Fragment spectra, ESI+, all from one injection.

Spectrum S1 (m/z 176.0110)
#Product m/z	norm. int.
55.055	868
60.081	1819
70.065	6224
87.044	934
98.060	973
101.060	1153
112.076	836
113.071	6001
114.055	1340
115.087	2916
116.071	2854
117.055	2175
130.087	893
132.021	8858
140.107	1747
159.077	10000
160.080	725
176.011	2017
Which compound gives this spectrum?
Mass differences fit CO2 to 132.021. By mass alone: 87.044 C4H7O2+, 55.055 C4H7+. Observed at 0.3 min.

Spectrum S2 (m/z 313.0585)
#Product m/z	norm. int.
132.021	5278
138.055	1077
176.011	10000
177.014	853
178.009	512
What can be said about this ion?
Tentative formulas, best first: C12H14N2O6P+, score 0.23. By mass alone: 138.055 C7H8NO2+. Observed at 0.3 min.

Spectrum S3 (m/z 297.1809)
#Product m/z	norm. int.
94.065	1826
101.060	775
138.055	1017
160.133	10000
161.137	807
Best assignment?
Tentative composition C15H25N2O4+. Observed at 0.3 min.
Structure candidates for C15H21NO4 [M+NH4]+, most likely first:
  Salcaprozic acid, O=C(O)CCCCCCCNC(=O)c1ccccc1O (29%)
  none of these (71%)
Fragment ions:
  94.065 C6H8N+
  101.060 C5H9O2+ loss of C10H16N2O2
  138.055 C7H8NO2+ loss of C8H17NO2
  160.133 C8H18NO2+ loss of C7H7NO2

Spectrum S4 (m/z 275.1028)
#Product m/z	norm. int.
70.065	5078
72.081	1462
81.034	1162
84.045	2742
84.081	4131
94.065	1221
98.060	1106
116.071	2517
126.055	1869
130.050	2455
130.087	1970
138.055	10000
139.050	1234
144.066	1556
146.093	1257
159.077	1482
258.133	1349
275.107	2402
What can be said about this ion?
The ion at 138.055 would be the monomer if this is a proton-bound dimer. Tentative formulas, best first: C14H15N2O4+, score 0.71. The first would be C14H14N2O4 as [M+H]+. Assuming C14H15N2O4+: fragment formulas: 159.077 C6H11N2O3+, 144.066 C6H10NO3+, 139.050 C6H7N2O2+, 138.055 C7H8NO2+, 130.050 C5H8NO3+, 126.055 C6H8NO2+, 116.071 C5H10NO2+, 98.060 C5H8NO+, 94.065 C6H8N+, 84.081 C5H10N+, 84.045 C4H6NO+, 81.034 C5H5O+, 72.081 C4H10N+, 70.065 C4H8N+. Observed at 0.3 min.

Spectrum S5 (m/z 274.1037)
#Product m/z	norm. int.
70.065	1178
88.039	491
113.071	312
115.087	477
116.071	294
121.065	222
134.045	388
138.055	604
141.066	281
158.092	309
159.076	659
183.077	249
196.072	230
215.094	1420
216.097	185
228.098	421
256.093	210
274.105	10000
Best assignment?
Likely formula C10H15N3O6 ([M+H]+, ion C10H16N3O6+). Observed at 0.3 min.
Fragment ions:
  70.065 C4H8N+
  88.039 C3H6NO2+ loss of C7H10N2O4
  113.071 C5H9N2O+ loss of C5H7NO5
  115.087 C5H11N2O+ loss of C5H5NO5
  116.071 C5H10NO2+ loss of C5H6N2O4
  121.065 C8H9O+ loss of C2H7N3O5
  134.045 C4H8NO4+ loss of C6H8N2O2
  138.055 C7H8NO2+ loss of C3H8N2O4
  141.066 C6H9N2O2+ loss of C4H7NO4
  158.092 C6H12N3O2+ loss of C4H4O4
  159.076 C6H11N2O3+ loss of C4H5NO3
  183.077 C8H11N2O3+ loss of C2H5NO3
  196.072 C8H10N3O3+ loss of C2H6O3
  228.098 C9H14N3O4+ loss of CH2O2
  256.093 C10H14N3O5+ loss of H2O
  274.105 C10H16N3O6+ (precursor)

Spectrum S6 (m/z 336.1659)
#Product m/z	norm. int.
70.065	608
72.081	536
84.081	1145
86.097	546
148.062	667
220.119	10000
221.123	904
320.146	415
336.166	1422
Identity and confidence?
Tentative composition C15H22N5O4+. Observed at 0.4 min.
Structure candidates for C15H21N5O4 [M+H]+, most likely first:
  2  -Deoxy-trans-zeatin riboside, CC(=CCNc1ncnc2c1ncn2C1CC(O)C(CO)O1)CO (10%)
  none of these (90%)
Fragment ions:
  70.065 C4H8N+
  72.081 C4H10N+
  84.081 C5H10N+
  86.097 C5H12N+
  148.062 C6H6N5+ loss of C9H16O4
  220.119 C10H14N5O+ loss of C5H8O3
  336.166 C15H22N5O4+ (precursor)

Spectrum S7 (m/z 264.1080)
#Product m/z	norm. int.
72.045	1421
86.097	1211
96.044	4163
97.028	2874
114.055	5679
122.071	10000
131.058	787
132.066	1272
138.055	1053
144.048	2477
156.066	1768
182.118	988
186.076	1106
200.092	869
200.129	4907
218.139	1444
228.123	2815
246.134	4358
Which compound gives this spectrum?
Tentative composition C10H18NO7+. Observed at 0.4 min.

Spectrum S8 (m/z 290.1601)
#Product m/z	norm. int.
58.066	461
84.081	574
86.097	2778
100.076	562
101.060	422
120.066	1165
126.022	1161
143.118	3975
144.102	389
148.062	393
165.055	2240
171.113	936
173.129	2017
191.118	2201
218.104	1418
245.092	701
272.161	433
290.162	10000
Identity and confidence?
Tentative composition C14H20N5O2+. Observed at 0.6 min.
Fragment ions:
  58.066 C3H8N+
  84.081 C5H10N+
  86.097 C5H12N+
  100.076 C5H10NO+ loss of C9H10N4O
  101.060 C5H9O2+ loss of C9H11N5
  143.118 C7H15N2O+ loss of C7H5N3O
  144.102 C7H14NO2+ loss of C7H6N4
  148.062 C6H6N5+ loss of C8H14O2
  171.113 C8H15N2O2+ loss of C6H5N3
  173.129 C8H17N2O2+ loss of C6H3N3
  191.118 C11H15N2O+ loss of C3H5N3O
  218.104 C10H12N5O+ loss of C4H8O
  290.162 C14H20N5O2+ (precursor)

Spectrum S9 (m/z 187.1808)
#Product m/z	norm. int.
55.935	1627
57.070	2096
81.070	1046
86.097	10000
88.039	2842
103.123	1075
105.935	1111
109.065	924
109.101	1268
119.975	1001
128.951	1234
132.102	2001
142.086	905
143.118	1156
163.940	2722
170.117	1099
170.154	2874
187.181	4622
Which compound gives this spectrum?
Likely formula C10H22N2O ([M+H]+, ion C10H23N2O+). Observed at 0.7 min.
Structure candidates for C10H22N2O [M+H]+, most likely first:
  C5:0 Cadaverine, CCCCC(=O)NCCCCCN (in silico) (11%)
  none of these (89%)
Fragment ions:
  57.070 C4H9+ loss of C6H14N2O
  81.070 C6H9+ loss of C4H14N2O
  86.097 C5H12N+ loss of C5H11NO
  103.123 C5H15N2+ loss of C5H8O
  109.101 C8H13+ loss of C2H10N2O
  143.118 C7H15N2O+ loss of C3H8
  170.154 C10H20NO+ loss of NH3
  187.181 C10H23N2O+ (precursor)

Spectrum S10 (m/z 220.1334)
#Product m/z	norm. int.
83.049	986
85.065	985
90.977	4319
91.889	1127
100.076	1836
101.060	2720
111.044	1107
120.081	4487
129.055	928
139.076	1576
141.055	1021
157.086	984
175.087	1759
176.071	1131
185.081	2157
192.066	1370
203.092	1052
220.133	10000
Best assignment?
Tentative composition C13H18NO2+. Observed at 1.0 min.
Structure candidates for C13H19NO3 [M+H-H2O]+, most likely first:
  CC=C(C)C(=O)OCC1=CCN2CCC(O)C12 (16%)
  7-Angelylretronecine, CC=C(C)C(=O)OC1CCN2CC=C(CO)C12 (8%)
  none of these (76%)
Fragment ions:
  83.049 C5H7O+ loss of C8H11NO
  85.065 C5H9O+ loss of C8H9NO
  100.076 C5H10NO+ loss of C8H8O
  101.060 C5H9O2+ loss of C8H9N
  111.044 C6H7O2+ loss of C7H11N
  120.081 C8H10N+ loss of C5H8O2
  139.076 C8H11O2+ loss of C5H7N
  176.071 C10H10NO2+ loss of C3H8
  220.133 C13H18NO2+ (precursor)

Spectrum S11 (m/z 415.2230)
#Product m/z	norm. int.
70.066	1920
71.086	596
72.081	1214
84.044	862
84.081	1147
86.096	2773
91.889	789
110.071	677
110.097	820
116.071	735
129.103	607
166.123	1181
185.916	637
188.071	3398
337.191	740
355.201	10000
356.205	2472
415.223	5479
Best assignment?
Likely formula C23H30N2O5 ([M+H]+, ion C23H31N2O5+). Observed at 2.2 min.
Fragment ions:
  70.066 C4H8N+
  71.086 C5H11+
  72.081 C4H10N+
  84.044 C4H6NO+
  84.081 C5H10N+
  86.096 C5H12N+
  110.097 C7H12N+
  116.071 C5H10NO2+
  129.103 C6H13N2O+
  166.123 C10H16NO+
  188.071 C11H10NO2+
  337.191 C21H25N2O2+ loss of C2H6O3
  355.201 C21H27N2O3+ loss of C2H4O2
  415.223 C23H31N2O5+ (precursor)

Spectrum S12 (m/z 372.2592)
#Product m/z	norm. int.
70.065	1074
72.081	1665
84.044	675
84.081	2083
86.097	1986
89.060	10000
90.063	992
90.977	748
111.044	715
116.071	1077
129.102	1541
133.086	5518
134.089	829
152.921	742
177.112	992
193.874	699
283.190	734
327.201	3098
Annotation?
Tentative composition C16H38NO8+. Likely class: Organooxygen compounds. Observed at 2.3 min.
Fragment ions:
  89.060 C4H9O2+
  111.044 C6H7O2+
  133.086 C6H13O3+
  177.112 C8H17O4+ loss of C8H21NO4
  283.190 C16H27O4+ loss of H11NO4
  327.201 C14H31O8+ loss of C2H7N

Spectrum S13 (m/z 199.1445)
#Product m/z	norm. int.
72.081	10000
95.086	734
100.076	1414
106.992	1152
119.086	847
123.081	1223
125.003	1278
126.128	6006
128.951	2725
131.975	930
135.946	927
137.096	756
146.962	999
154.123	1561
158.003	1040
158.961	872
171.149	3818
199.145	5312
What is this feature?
Likely formula C10H18N2O2 ([M+H]+, ion C10H19N2O2+). Observed at 2.5 min.
Structure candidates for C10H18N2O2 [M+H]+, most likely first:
  3,6-Diisopropylpiperazine-2,5-dione, CC(C)C1NC(=O)C(C(C)C)NC1=O (32%)
  none of these (68%)
Fragment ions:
  72.081 C4H10N+ loss of C6H9NO2
  95.086 C7H11+ loss of C3H8N2O2
  100.076 C5H10NO+ loss of C5H9NO
  119.086 C9H11+ loss of CH8N2O2
  123.081 C8H11O+ loss of C2H8N2O
  126.128 C8H16N+ loss of C2H3NO2
  137.096 C9H13O+ loss of CH6N2O
  154.123 C9H16NO+ loss of CH3NO
  171.149 C9H19N2O+ loss of CO
  199.145 C10H19N2O2+ (precursor)

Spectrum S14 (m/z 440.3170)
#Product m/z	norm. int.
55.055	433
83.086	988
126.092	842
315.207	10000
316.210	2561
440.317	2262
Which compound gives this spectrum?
By mass alone: 126.092 C7H12NO+, 83.086 C6H11+. Observed at 3.8 min.

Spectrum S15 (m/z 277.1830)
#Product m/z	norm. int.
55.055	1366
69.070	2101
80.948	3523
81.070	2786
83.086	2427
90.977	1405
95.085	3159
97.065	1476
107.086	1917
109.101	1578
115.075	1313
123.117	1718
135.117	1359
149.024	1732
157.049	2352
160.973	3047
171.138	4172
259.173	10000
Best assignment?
Likely formula C14H28O3S ([M+H]+, ion C14H29O3S+). Observed at 4.1 min.
Fragment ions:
  55.055 C4H7+
  69.070 C5H9+
  81.070 C6H9+ loss of C8H20O3S
  83.086 C6H11+ loss of C8H18O3S
  95.085 C7H11+ loss of C7H18O3S
  97.065 C6H9O+ loss of C8H20O2S
  107.086 C8H11+ loss of C6H18O3S
  109.101 C8H13+ loss of C6H16O3S
  115.075 C6H11O2+ loss of C8H18OS
  123.117 C9H15+ loss of C5H14O3S
  135.117 C10H15+ loss of C4H14O3S
  171.138 C10H19O2+ loss of C4H10OS
  259.173 C14H27O2S+ loss of H2O

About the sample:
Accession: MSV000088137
